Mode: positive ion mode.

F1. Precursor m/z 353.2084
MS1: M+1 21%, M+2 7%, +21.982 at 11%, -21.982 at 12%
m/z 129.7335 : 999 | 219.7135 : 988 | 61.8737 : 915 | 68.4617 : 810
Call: Composition C18H34KO4+; not identified further. Another ion of the same compound would help confirm this. Much of the strong signal is not assigned to this ion. Elutes at 48 s. CE 50.

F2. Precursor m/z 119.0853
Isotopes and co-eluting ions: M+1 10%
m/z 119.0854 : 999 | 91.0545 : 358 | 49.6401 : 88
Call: Composition C9H11+; not identified further. A better scan would help confirm this. Estimated probability 0.98. Elutes at 49 s. CE 50.
Annotated peaks: 91.0545 C7H7+ loss of C2H4 | 119.0854 precursor

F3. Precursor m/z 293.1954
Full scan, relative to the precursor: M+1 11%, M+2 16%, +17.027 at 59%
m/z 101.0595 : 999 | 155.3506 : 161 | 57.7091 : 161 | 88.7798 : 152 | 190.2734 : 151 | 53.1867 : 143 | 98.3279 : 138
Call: Composition C14H29O6+; not identified further. A better scan would help confirm this. Estimated probability 0.97. Elutes at 49 s. CE 50.
Annotated peaks: 101.0595 C5H9O2+ loss of C9H20O4

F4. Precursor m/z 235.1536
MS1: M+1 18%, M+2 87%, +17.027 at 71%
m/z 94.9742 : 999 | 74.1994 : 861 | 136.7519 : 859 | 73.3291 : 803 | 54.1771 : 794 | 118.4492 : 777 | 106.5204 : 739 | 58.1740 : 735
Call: Best ion formula, uncertain: C11H23O5+. A better scan would help confirm this. Much of the strong signal is not assigned to this ion. Elutes at 52 s. CE 50.

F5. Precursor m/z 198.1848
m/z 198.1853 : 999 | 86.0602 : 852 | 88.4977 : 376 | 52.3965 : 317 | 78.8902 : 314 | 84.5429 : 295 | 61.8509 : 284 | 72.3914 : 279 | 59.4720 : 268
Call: Composition C12H24NO+; not identified further. A better scan would help confirm this. Much of the strong signal is not assigned to this ion. The spectrum may be mixed. Elutes at 52 s. CE 50.

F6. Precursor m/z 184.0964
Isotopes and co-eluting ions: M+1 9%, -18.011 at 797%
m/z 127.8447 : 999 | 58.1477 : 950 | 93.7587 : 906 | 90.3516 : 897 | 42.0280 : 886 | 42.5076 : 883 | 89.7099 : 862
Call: Composition C9H14NO3+; not identified further. A better scan would help confirm this. Much of the strong signal is not assigned to this ion. Elutes at 52 s. CE 50.

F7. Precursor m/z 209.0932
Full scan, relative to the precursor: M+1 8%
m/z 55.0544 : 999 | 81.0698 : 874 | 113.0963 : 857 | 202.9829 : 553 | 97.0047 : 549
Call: Best ion formula, uncertain: C10H18KO2+. Another ion of the same compound would help confirm this. Estimated probability 0.81. Elutes at 53 s. CE 50.
Annotated peaks: 55.0544 C4H7+ loss of C6H11KO2 | 81.0698 C6H9+ loss of C4H9KO2 | 97.0047 C3H6KO+ loss of C7H12O | 113.0963 C7H13O+ loss of C3H5KO

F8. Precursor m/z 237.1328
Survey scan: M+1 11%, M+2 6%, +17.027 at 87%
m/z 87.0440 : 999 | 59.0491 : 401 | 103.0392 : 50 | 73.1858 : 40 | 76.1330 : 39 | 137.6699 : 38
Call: Ion C10H21O6+, likely [M+H]+ of C10H20O6; structure open. Estimated probability 1.00. Elutes at 54 s. CE 50.
Annotated peaks: 59.0491 C3H7O+ loss of C7H14O5 | 87.0440 C4H7O2+ loss of C6H14O4 | 103.0392 C4H7O3+ loss of C6H14O3

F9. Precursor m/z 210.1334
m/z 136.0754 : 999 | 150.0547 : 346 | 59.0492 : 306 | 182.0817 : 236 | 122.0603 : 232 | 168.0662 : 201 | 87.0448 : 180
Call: Best ion formula, uncertain: C8H20NO5+. The spectrum may be mixed. Elutes at 55 s. CE 50.

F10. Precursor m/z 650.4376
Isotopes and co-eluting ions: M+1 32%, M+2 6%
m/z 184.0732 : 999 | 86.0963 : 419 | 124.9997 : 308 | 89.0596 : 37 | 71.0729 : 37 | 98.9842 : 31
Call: Probably PC 25:1;O, C33H65NO9P, as [M]+. Estimated probability 0.70. Elutes at 56 s. CE 50.
Annotated peaks: 86.0963 C5H12N+ | 124.9997 C2H6O4P+ | 184.0732 C5H15NO4P+

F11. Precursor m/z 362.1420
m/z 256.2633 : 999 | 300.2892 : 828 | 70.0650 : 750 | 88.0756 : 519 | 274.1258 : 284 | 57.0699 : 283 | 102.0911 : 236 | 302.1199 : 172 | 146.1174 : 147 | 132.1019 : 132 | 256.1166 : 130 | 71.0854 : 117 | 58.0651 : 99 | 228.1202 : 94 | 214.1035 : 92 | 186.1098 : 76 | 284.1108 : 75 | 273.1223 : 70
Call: Best ion formula, uncertain: C18H21N2O6+. The selected precursor is its M+1 isotope peak. The spectrum may be mixed. Elutes at 56 s. CE 50.

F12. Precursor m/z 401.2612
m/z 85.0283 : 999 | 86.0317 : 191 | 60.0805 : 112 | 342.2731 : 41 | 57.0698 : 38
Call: By mass alone: 85.0283 C4H5O2+, 60.0805 C3H10N+. Possible markers: 85.0283 (the acylcarnitine marker). The spectrum may be mixed. Elutes at 56 s. CE 50.

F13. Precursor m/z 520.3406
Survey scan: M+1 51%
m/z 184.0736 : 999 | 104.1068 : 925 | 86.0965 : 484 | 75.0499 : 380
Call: Composition C26H51NO7P+; not identified further. Likely class: Glycerophospholipids. A better scan would help confirm this. Estimated probability 0.96. Elutes at 59 s. CE 50.
Annotated peaks: 86.0965 C5H12N+ | 104.1068 C5H14NO+ | 184.0736 C5H15NO4P+

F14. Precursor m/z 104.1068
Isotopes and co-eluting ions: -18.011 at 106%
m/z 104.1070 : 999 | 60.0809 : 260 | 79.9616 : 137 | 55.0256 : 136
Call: Composition C5H14NO+; not identified further. Elutes at 76 s. CE 50.

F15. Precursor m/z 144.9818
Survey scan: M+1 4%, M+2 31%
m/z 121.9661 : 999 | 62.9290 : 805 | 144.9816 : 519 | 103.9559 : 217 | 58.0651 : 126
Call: Likely inorganic or metal-containing ion. Estimated probability 0.65. Elutes at 84 s. CE 50.

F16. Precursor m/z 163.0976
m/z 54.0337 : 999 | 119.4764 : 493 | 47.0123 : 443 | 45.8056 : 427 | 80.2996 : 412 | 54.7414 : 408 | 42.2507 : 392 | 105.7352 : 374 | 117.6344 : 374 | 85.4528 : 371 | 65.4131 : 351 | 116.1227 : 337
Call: Ion C8H11N4+, likely [M+H]+ of C8H10N4; structure open. Much of the strong signal is not assigned to this ion. Elutes at 86 s. CE 50.

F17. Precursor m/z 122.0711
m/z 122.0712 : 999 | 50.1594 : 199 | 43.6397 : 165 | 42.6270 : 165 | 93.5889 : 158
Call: Composition C6H8N3+; not identified further. A better scan would help confirm this. Elutes at 86 s. CE 50.

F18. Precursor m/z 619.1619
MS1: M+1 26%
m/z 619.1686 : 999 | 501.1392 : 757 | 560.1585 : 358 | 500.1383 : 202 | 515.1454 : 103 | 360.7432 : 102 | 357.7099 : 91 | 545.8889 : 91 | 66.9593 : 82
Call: Formula candidates: C32H26F3N4O4S+ (65% of fragment height). Elutes at 87 s. CE 50.

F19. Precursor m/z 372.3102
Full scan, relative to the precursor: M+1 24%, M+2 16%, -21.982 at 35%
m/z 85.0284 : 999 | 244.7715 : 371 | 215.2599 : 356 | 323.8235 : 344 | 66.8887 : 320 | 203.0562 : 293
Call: Best ion formula, uncertain: C21H42NO4+. Elutes at 87 s. CE 50.

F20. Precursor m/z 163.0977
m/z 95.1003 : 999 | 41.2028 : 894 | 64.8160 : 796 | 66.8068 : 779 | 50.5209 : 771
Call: Composition C8H11N4+; not identified further. A better scan would help confirm this. Much of the strong signal is not assigned to this ion. Elutes at 94 s. CE 50.

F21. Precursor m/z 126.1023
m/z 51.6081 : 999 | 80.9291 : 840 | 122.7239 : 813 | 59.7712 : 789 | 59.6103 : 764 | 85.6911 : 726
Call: Composition C6H12N3+; not identified further. A better scan would help confirm this. Much of the strong signal is not assigned to this ion. Elutes at 95 s. CE 50.

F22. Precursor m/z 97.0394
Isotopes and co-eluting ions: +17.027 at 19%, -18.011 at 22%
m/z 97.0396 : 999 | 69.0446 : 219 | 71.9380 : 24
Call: Ion C4H5N2O+, likely [M+H]+ of C4H4N2O; structure open. A better scan would help confirm this. Estimated probability 0.91. Elutes at 95 s. CE 50.
Annotated peaks: 69.0446 C3H5N2+ loss of CO | 97.0396 precursor
Chance of each structure for C4H4N2O [M+H]+: 44% 1H-imidazole-5-carbaldehyde, O=Cc1cnc[nH]1 | 56% something else

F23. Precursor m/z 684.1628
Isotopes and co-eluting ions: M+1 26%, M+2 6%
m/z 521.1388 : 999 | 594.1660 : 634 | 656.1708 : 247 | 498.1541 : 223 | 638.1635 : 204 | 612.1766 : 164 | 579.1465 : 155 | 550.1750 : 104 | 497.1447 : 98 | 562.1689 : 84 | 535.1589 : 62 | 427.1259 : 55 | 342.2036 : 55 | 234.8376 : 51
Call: Formula candidates: C24H35N3O18P+ (84% of fragment height). Elutes at 96 s. CE 50.

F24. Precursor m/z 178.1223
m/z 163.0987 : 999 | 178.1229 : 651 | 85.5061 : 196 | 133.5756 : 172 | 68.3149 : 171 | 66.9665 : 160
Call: Composition C11H16NO+; not identified further. A better scan would help confirm this. Estimated probability 0.97. Elutes at 97 s. CE 50.
Annotated peaks: 163.0987 C10H13NO+• | 178.1229 precursor

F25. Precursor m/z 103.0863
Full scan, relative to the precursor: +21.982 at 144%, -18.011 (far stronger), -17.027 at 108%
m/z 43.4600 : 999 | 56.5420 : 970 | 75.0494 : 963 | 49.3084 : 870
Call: Best ion formula, uncertain: C4H11N2O+. Another ion of the same compound would help confirm this. Much of the strong signal is not assigned to this ion. Elutes at 103 s. CE 50.

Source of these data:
Acquired on: Thermo Orbitrap Exploris 240
Run type: pooled QC
Sample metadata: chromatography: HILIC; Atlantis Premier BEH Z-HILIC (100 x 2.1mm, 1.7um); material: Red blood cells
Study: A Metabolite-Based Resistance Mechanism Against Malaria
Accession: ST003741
